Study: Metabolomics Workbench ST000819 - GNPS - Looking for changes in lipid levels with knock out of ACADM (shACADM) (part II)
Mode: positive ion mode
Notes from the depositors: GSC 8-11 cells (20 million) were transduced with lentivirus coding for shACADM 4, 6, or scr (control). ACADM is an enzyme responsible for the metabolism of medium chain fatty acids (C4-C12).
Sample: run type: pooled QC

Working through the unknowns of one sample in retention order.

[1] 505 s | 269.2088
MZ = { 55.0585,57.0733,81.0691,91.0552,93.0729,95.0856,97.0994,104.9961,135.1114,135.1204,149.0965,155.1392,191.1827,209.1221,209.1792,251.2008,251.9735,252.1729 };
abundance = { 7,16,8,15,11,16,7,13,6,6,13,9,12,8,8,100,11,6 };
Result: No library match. Formula: undetermined. Small ions: 81.0691 C6H9+.

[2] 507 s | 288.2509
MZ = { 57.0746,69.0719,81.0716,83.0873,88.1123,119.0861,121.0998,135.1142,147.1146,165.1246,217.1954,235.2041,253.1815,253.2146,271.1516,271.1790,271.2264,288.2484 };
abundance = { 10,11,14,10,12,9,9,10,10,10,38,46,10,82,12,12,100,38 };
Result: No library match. Formula: undetermined. Precursor loses NH3 to 271.2264, H2O + NH3 to 253.2146. Small ions: 88.1123 C5H14N+.

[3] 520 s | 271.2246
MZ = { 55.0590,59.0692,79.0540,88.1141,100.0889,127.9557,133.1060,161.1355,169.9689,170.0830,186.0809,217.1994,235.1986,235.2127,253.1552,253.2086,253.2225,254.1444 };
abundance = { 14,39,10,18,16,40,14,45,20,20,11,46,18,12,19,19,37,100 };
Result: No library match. Formula: undetermined.
